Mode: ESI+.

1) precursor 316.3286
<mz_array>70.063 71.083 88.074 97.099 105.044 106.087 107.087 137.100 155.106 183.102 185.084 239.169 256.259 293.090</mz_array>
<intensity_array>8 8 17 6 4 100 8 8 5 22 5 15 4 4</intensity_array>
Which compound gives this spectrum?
Small ions: 106.087 C4H12NO2+, 88.074 C4H10NO+. Retention 3.0 min.

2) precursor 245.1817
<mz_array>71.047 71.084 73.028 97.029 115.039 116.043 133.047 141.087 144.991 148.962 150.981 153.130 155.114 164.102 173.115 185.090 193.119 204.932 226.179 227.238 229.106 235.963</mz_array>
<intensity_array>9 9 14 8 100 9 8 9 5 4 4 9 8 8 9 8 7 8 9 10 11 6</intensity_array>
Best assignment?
Small ions: 71.084 C5H11+. Retention 3.9 min.

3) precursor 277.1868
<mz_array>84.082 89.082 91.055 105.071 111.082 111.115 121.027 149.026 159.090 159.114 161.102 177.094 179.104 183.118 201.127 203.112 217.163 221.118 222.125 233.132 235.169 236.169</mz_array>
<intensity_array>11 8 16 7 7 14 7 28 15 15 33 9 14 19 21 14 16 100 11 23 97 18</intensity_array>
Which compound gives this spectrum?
Precursor loses C2H4O2 to 217.163. Small ions: 84.082 C5H10N+. Retention 4.1 min.

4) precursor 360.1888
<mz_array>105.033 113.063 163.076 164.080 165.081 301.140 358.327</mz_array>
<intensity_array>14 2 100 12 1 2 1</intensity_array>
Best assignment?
Best ion formula, uncertain: C21H27O5+. What was isolated is the M+1 isotope of that ion. Retention 4.5 min.

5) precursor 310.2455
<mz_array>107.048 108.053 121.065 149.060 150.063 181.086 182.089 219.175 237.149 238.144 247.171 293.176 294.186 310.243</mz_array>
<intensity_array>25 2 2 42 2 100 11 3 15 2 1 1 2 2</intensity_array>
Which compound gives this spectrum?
Candidate ion formulas, none certain: C17H32N3O2+, score 0.10. Retention 5.7 min.

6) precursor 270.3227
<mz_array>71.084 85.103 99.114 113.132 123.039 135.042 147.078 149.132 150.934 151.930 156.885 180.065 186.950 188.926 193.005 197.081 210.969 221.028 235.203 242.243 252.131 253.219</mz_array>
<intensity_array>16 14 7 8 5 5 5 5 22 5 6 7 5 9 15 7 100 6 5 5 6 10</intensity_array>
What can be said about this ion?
Unknown. Retention 7.3 min.

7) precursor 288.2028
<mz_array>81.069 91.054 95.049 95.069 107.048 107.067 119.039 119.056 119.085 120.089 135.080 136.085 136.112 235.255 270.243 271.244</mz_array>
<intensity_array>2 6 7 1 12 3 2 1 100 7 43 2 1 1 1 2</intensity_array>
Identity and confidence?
Not annotated. Retention 7.3 min.

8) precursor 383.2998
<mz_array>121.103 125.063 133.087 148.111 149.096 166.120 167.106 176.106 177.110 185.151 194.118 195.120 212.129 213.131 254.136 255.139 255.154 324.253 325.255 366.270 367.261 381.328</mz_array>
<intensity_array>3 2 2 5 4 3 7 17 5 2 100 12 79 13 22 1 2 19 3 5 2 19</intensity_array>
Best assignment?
Candidate ion formulas, none certain: C20H39N4O3+, score 0.40. Retention 7.4 min.

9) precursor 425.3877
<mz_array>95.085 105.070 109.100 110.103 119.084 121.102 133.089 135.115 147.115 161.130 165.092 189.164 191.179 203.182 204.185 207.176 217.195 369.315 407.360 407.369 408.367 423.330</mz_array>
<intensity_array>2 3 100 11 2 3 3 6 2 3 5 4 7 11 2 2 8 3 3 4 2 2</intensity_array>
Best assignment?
Candidate ion formulas, none certain: C29H49N2+, score 0.34. Retention 9.4 min.

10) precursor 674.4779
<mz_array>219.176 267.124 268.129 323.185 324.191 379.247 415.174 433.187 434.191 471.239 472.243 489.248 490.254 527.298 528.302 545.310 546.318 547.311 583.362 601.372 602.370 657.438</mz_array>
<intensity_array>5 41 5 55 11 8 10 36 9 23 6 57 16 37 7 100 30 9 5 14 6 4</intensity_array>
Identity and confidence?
Candidate ion formulas, none certain: C43H64NO5+, score 0.14. Retention 9.9 min.

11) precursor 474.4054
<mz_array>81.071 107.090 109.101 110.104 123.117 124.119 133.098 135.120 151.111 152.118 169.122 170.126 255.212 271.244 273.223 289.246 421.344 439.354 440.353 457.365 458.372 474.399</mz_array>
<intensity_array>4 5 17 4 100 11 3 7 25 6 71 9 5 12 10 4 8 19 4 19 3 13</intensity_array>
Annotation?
Candidate ion formulas, none certain: C29H52N3O2+, score 0.24. Retention 10.4 min.

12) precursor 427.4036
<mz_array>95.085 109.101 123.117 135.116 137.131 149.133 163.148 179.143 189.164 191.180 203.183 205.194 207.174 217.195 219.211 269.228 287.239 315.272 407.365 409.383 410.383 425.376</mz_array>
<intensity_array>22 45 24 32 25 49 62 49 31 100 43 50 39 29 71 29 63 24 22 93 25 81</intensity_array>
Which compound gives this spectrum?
Not annotated. Retention 10.7 min.

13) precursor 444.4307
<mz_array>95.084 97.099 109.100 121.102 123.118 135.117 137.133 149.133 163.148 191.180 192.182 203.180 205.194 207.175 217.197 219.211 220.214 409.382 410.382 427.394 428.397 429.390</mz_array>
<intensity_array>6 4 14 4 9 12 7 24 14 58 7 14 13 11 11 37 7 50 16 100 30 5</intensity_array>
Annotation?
Unassigned. Retention 10.8 min.

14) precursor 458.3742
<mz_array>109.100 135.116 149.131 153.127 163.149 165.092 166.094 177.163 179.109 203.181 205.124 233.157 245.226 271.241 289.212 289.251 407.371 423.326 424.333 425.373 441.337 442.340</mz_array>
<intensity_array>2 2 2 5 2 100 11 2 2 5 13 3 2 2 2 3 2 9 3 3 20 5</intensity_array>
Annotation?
Candidate ion formulas, none certain: C28H48N3O2+, score 0.18. Retention 11.1 min.

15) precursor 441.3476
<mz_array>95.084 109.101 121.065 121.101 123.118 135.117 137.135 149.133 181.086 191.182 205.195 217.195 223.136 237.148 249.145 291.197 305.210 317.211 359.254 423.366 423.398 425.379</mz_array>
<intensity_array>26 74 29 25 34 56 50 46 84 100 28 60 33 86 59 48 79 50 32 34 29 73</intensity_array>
<annotation>"C7H11+" "C8H13+" "C8H9O+" "" "" "" "" "" "C10H13O3+" "" "C15H25+" "C16H25+" "" "C14H21O3+" "" "" "" "" "" "" "" ""</annotation>
Best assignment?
Best ion formula, uncertain: C23H45N4O4+. This spectrum alone may not be enough to confirm it. Retention 11.6 min.

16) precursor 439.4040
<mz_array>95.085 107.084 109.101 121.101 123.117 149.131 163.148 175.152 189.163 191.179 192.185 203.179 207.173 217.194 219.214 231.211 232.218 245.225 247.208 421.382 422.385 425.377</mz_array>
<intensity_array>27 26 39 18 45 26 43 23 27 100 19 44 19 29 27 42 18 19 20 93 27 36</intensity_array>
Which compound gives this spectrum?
Unassigned. Retention 11.8 min.

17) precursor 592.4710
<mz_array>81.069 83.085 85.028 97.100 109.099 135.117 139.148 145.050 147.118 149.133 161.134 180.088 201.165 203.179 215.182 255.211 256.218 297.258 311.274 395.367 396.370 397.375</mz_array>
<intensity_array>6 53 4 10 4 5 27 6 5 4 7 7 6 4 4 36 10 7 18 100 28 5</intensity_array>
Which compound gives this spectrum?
Candidate ion formulas, none certain: C32H67NO6P+, score 0.38. Small ions: 139.148 C10H19+, 97.100 C7H13+, 83.085 C6H11+. Retention 11.9 min.

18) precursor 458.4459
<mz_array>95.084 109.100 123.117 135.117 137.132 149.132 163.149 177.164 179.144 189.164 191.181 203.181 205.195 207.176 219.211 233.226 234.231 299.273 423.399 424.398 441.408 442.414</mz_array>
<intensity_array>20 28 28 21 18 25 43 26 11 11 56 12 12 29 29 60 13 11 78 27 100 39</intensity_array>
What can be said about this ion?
No annotation. Retention 12.2 min.

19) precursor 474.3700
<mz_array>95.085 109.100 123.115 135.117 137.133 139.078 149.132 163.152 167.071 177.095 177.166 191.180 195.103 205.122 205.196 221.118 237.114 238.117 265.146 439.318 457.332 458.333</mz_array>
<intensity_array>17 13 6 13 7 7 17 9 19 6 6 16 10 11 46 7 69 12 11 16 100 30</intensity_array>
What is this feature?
Candidate ion formulas, none certain: C28H48N3O3+, score 0.20. Retention 12.3 min.

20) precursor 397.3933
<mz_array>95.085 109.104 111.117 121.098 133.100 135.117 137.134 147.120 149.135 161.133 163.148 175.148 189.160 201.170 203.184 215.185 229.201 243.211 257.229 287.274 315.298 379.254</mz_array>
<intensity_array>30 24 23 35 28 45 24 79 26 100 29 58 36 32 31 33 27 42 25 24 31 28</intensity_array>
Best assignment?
Small ions: 111.117 C8H15+. Retention 12.4 min.

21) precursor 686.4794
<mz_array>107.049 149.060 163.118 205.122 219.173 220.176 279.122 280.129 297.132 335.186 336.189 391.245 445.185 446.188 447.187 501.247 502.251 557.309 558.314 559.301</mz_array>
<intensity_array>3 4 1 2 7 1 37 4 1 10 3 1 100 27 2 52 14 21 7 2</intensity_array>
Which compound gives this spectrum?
Candidate ion formulas, none certain: C37H69NO8P+, score 0.10. Retention 12.5 min.

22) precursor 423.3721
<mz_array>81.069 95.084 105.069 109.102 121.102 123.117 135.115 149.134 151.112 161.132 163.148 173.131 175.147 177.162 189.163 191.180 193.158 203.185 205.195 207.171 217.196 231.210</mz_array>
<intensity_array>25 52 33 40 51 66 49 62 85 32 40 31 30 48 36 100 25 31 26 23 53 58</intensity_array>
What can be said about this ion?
Small ions: 109.102 C8H13+. Retention 12.6 min.

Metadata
Organism or sample type: Euphorbia globosa
Mass spectrometer: Maxis II q-TOF
Study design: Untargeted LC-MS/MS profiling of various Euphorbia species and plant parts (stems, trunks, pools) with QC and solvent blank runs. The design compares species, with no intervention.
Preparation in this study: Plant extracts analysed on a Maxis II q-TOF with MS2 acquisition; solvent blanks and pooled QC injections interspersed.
Dataset: Various plant parts
